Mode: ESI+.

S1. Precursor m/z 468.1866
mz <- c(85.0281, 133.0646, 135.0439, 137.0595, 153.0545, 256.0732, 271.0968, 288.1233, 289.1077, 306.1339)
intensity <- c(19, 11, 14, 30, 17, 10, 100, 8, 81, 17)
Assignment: Ion formula probably C22H30NO10+. Estimated probability 0.60. Eluted at 2.3 min.
Peaks: 85.0281 C4H5O2+; 133.0646 C9H9O+; 135.0439 C8H7O2+; 137.0595 C8H9O2+; 153.0545 C8H9O3+; 256.0732 C15H12O4+•; 271.0968 C16H15O4+ (loss of C6H15NO6); 288.1233 C16H18NO4+ (loss of C6H12O6); 306.1339 C16H20NO5+ (loss of C6H10O5)

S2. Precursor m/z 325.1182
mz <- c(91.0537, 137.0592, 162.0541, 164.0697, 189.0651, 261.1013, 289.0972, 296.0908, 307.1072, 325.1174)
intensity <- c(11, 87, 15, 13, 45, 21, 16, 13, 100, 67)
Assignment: Tentatively Oc1cc2c(cc1O)C(C1=NCCc3cc(O)c(O)cc31)=NCC2 (C18H16N2O4, [M+H]+). Estimated probability 0.62. Eluted at 2.5 min.
Peaks: 91.0537 C7H7+; 137.0592 C8H9O2+ (loss of C10H8N2O2); 162.0541 C9H8NO2+ (loss of C9H9NO2); 164.0697 C9H10NO2+ (loss of C9H7NO2); 189.0651 C10H9N2O2+ (loss of C8H8O2); 261.1013 C17H13N2O+ (loss of CH2O2 + H2O); 289.0972 C18H13N2O2+ (loss of 2 H2O); 296.0908 C17H14NO4+ (loss of CH3N); 307.1072 C18H15N2O3+ (loss of H2O); 325.1174 C18H17N2O4+ precursor
Chance of each structure for C18H16N2O4 [M+H]+: Oc1cc2c(cc1O)C(C1=NCCc3cc(O)c(O)cc31)=NCC2: 0.62; not listed: 0.38

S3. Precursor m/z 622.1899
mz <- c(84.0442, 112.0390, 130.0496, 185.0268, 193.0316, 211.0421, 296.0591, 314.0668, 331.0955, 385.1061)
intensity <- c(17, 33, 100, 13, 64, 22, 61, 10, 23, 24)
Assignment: Small ions: 130.0496 C5H8NO3+, 112.0390 C5H6NO2+, 84.0442 C4H6NO+. Commonly read as 84.0442 (glutamate or glutamine fragment), though other structures fit. Eluted at 2.3 min.

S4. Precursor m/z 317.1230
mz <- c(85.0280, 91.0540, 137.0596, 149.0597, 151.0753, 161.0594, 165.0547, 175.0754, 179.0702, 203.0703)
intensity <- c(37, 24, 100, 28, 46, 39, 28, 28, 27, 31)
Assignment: Tentatively Hydroxytyrosol 1-O-glucoside, OCC1OC(OCCc2ccc(O)c(O)c2)C(O)C(O)C1O or a related isomer (C14H20O8, [M+H]+). Estimated probability 0.56. Eluted at 2.4 min.
Peaks: 85.0280 C4H5O2+; 91.0540 C7H7+; 137.0596 C8H9O2+ (loss of C6H12O6); 149.0597 C9H9O2+ (loss of C5H12O6); 151.0753 C9H11O2+ (loss of C5H10O6); 161.0594 C10H9O2+ (loss of C4H12O6); 165.0547 C9H9O3+ (loss of C5H12O5); 175.0754 C11H11O2+ (loss of C3H10O6); 179.0702 C10H11O3+ (loss of C4H10O5); 203.0703 C12H11O3+ (loss of C2H10O5)
Chance of each structure for C14H20O8 [M+H]+: Hydroxytyrosol 1-O-glucoside, OCC1OC(OCCc2ccc(O)c(O)c2)C(O)C(O)C1O: 0.11; not listed: 0.89

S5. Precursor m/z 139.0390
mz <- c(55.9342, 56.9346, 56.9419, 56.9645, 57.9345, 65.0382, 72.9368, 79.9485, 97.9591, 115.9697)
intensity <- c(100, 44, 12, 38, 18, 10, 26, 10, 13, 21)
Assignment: Ion formula probably C7H7O3+. Much of the strong signal is not assigned to this ion. Eluted at 2.5 min.

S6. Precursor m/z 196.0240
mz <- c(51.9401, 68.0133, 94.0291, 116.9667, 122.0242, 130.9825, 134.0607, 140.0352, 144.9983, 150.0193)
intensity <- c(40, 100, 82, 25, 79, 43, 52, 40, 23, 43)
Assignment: The ion is C8H6NO5+. Much of the strong signal is not assigned to this ion. Eluted at 2.3 min.

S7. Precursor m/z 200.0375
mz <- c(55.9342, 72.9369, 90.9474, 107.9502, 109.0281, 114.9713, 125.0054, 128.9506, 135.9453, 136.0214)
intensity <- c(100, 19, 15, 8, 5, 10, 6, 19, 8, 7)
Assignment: Reads as inorganic or metal-containing ion. Estimated probability 0.80. Eluted at 2.4 min.

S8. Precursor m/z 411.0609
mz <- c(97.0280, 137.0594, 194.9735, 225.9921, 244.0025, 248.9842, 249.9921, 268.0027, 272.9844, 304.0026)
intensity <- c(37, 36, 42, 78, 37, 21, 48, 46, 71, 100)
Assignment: Probably not a sample metabolite as such: iron adduct ion, FeC16H21NO8+. Estimated probability 0.67. Eluted at 2.4 min.

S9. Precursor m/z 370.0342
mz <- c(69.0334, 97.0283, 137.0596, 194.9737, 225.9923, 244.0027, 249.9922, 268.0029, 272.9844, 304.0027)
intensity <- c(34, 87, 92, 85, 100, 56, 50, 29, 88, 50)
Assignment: Probably not a sample metabolite as such: iron adduct ion, FeC14H18O8+. Estimated probability 0.73. Eluted at 2.4 min.

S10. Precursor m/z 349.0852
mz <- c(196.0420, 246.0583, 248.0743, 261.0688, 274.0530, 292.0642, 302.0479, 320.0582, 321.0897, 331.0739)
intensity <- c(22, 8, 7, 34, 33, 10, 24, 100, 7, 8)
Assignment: C16H17N2O5S+; most likely C16H16N2O5S as [M+H]+. No structure assigned. Estimated probability 0.77. Eluted at 2.3 min.
Peaks: 196.0420 C9H10NO2S+ (loss of C7H7NO3); 246.0583 C13H12NO2S+ (loss of C3H5NO3); 248.0743 C13H14NO2S+ (loss of C3H3NO3); 261.0688 C13H13N2O2S+ (loss of C3H4O3); 274.0530 C14H12NO3S+ (loss of C2H5NO2); 292.0642 C14H14NO4S+ (loss of C2H3NO); 302.0479 C15H12NO4S+ (loss of CH5NO); 320.0582 C15H14NO5S+ (loss of CH3N); 321.0897 C15H17N2O4S+ (loss of CO); 331.0739 C16H15N2O4S+ (loss of H2O)

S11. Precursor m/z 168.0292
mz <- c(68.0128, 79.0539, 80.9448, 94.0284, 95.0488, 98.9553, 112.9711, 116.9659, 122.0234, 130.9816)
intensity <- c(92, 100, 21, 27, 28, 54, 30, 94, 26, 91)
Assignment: Ion formula probably C7H6NO4+. The call may need more than this one scan. Much of the strong signal is not assigned to this ion. Eluted at 2.3 min.

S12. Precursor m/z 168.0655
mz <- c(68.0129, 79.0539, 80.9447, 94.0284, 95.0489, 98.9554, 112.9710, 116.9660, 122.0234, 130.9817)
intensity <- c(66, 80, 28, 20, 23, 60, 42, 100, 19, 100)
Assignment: Ion formula probably C8H10NO3+. Much of the strong signal is not assigned to this ion. Eluted at 2.3 min.

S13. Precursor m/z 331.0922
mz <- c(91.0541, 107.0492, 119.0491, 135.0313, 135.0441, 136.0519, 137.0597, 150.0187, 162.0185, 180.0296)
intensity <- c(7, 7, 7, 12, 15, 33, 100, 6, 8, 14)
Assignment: Small ions: 137.0597 C8H9O2+, 107.0492 C7H7O+, 91.0541 C7H7+. Eluted at 2.3 min.

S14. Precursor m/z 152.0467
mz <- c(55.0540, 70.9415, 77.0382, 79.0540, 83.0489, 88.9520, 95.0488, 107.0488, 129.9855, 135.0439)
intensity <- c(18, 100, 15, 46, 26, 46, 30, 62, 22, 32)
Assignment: Small ions: 107.0488 C7H7O+, 95.0488 C6H7O+, 83.0489 C5H7O+, 79.0540 C6H7+, 77.0382 C6H5+, 55.0540 C4H7+. Eluted at 2.5 min.

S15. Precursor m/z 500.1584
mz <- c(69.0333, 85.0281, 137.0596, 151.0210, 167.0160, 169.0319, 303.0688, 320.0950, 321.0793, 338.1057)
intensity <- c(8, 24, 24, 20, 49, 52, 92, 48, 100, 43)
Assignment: Neutral losses: C6H10O5 to 338.1057, C6H12O6 to 320.0950. Small ions: 137.0596 C8H9O2+, 85.0281 C4H5O2+, 69.0333 C4H5O+. Ranked ion formulas (unconfirmed): C22H30NO10S+ 0.28. Eluted at 2.5 min.

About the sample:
Organism or sample type: Piper
Mass spectrometer: Orbitrap ID-X
Preparation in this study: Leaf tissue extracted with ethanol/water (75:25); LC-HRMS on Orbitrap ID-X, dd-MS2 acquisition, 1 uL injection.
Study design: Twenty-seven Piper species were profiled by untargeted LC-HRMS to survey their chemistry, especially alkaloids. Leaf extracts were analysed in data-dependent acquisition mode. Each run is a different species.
Extract: ethanol/water 75:25
Method: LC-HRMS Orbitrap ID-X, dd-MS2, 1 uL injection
Material: leaf
Title: Piper Plants LC-HRMS Screening
Tags: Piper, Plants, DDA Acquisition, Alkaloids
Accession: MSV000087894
